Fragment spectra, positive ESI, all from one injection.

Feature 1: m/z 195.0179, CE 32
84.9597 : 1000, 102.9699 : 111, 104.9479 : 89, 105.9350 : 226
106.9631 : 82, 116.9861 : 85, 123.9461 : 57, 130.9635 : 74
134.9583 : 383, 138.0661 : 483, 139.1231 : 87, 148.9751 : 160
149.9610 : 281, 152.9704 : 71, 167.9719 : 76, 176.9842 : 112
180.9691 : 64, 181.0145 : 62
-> Likely inorganic or metal-containing ion. The spectrum may be mixed. Elutes at 6.2 min.

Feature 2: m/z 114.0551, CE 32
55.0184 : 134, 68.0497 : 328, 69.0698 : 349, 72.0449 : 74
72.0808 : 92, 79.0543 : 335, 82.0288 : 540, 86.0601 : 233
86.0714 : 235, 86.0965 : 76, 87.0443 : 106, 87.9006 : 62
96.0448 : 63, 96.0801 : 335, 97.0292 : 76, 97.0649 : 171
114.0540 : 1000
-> C5H8NO2+; most likely C5H7NO2 as [M+H]+. No structure assigned. The spectrum may be mixed. Elutes at 6.2 min.

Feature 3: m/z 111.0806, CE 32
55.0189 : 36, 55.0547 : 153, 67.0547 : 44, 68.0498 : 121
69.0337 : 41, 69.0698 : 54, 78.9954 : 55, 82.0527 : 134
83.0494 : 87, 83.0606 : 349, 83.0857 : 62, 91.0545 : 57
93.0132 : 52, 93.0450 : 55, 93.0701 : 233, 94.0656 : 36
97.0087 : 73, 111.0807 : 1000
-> Ion formula probably C7H11O+. The spectrum may be mixed. Elutes at 6.2 min.

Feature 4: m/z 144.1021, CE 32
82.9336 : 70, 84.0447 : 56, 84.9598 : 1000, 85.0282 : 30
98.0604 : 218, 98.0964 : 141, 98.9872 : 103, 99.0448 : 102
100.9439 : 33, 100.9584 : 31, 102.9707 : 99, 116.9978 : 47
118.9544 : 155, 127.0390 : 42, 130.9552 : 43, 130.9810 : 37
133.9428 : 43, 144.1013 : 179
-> Composition C7H14NO2+; not identified further. Much of the strong signal is not assigned to this ion. The spectrum may be mixed. Elutes at 6.2 min.

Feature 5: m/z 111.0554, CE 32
55.0183 : 30 <C3H3O+ loss of C2H4N2>, 55.0548 : 106 <C4H7+ loss of CN2O>, 68.0499 : 70 <C4H6N+ loss of HNCO>, 69.0337 : 27 <C4H5O+ loss of CH2N2>
82.0430 : 21, 82.0526 : 102, 83.0492 : 56, 83.0606 : 232 <C4H7N2+ loss of CO>
83.0856 : 30, 84.0445 : 31 <C4H6NO+ loss of HCN>, 84.0554 : 21, 91.0543 : 29
92.9501 : 24, 93.0454 : 23 <C5H5N2+ loss of H2O>, 93.0699 : 169, 94.0282 : 39 <C5H4NO+ loss of NH3>
97.0080 : 58, 111.0557 : 1000 <C5H7N2O+ (precursor)>
-> C5H7N2O+; most likely C5H6N2O as [M+H]+. No structure assigned. The spectrum may be mixed. Elutes at 6.2 min.
Structure candidates for C5H6N2O [M+H]+, most likely first: Imidazole-4-acetaldehyde, O=CCc1c[nH]cn1 (44%); not listed (56%)

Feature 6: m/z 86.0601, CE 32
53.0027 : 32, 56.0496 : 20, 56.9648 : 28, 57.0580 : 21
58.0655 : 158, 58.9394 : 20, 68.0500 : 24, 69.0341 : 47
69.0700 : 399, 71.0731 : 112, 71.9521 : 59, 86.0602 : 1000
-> C4H8NO+; most likely C4H7NO as [M+H]+. No structure assigned. The spectrum may be mixed. Elutes at 6.2 min.

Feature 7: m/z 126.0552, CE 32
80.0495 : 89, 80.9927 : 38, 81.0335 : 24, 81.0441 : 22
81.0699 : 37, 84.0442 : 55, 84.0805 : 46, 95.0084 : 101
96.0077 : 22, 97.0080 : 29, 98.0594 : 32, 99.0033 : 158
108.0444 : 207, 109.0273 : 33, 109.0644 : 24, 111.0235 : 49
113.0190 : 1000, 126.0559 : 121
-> Ion formula probably C6H8NO2+. Much of the strong signal is not assigned to this ion. The spectrum may be mixed. Elutes at 6.2 min.

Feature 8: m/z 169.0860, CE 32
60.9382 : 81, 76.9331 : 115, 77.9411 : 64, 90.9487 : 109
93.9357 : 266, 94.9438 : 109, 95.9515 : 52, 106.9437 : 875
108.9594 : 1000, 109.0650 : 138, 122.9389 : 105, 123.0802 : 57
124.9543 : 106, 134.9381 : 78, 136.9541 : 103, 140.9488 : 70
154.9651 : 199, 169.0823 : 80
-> Ion formula probably C9H13O3+. This scan alone may not settle the call. Much of the strong signal is not assigned to this ion. The spectrum may be mixed. Elutes at 6.2 min.

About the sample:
Species: Homo sapiens
Instrument: Thermo Q Exactive HF-X Orbitrap
Run details: material: NIST SRM 1950 blood plasma; run type: standard; chromatography: Reversed phase; Acquity UPLC HSS T3 C18 (100 x 2.1mm, 1.8um)
Dataset: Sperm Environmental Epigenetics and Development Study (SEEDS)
